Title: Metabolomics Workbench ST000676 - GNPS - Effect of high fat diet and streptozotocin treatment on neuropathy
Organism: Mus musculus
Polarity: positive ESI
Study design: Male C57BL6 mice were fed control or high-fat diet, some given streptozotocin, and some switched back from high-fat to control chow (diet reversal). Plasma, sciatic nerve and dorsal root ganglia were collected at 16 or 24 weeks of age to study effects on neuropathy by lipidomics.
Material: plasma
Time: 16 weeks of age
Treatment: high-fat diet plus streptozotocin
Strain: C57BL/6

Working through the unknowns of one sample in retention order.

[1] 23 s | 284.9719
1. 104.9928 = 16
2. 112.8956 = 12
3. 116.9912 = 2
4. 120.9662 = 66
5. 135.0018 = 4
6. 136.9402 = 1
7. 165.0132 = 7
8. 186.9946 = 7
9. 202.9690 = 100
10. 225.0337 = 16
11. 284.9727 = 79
Reads as inorganic or metal-containing ion. Estimated probability 0.80.

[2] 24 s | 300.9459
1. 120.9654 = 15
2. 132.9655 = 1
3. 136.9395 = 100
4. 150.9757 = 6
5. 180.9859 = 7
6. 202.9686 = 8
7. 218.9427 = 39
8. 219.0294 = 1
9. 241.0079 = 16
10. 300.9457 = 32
Reads as inorganic or metal-containing ion. Estimated probability 0.80.

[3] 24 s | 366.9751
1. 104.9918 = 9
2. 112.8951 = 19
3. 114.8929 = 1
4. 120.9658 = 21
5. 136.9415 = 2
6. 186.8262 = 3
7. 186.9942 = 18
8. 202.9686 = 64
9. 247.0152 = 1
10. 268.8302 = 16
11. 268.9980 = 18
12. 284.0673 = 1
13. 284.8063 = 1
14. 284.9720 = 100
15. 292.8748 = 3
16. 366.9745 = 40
Reads as inorganic or metal-containing ion. Estimated probability 0.80.

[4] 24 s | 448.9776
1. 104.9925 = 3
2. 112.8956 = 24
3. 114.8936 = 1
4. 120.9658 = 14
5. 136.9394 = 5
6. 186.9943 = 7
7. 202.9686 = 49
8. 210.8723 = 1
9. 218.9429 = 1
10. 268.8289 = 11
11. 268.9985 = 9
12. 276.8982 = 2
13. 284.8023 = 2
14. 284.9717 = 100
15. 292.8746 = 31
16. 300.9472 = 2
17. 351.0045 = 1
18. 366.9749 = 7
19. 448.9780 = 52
Reads as inorganic or metal-containing ion. Estimated probability 0.80.

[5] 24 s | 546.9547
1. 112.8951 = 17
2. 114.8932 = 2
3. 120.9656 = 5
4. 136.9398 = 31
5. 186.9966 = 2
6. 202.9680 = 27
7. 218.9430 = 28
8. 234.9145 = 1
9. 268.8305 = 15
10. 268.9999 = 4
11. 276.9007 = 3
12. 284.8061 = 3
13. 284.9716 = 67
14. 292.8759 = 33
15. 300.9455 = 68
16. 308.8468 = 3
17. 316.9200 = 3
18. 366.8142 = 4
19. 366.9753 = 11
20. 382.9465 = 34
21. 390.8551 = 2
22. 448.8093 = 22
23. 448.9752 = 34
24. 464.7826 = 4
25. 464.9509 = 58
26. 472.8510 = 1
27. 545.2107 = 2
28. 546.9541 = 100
Reads as inorganic or metal-containing ion. Estimated probability 0.80.

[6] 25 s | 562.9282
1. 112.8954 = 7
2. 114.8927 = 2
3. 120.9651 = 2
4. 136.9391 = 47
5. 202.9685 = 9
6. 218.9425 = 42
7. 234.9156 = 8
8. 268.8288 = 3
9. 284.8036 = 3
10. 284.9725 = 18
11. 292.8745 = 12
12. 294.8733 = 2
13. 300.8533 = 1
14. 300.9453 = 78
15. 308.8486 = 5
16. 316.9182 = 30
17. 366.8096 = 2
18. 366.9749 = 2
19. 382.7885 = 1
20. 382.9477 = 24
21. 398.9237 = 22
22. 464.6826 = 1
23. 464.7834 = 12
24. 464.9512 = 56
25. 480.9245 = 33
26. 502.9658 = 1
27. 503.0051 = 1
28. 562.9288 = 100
Reads as inorganic or metal-containing ion. Estimated probability 0.80.

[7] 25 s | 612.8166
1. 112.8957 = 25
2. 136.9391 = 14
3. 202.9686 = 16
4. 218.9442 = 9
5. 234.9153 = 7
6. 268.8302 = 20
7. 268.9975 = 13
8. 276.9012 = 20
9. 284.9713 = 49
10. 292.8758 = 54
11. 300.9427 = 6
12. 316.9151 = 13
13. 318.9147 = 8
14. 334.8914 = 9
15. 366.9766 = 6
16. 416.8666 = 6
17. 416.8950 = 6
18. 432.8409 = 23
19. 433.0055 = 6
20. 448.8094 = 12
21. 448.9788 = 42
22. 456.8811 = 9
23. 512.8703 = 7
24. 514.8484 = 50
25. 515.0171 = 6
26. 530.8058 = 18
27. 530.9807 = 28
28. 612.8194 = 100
Reads as inorganic or metal-containing ion. Estimated probability 0.80.

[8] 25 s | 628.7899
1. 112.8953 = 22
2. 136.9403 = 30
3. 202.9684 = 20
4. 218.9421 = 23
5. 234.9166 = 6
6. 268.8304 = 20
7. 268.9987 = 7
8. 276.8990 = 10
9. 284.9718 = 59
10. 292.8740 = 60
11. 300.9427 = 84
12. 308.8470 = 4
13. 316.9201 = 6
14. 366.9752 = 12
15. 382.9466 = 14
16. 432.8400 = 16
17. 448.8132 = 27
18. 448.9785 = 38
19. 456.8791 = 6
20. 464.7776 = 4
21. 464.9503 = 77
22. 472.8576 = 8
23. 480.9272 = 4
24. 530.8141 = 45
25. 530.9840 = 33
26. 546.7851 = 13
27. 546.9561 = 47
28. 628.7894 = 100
Reads as inorganic or metal-containing ion. Estimated probability 0.80.
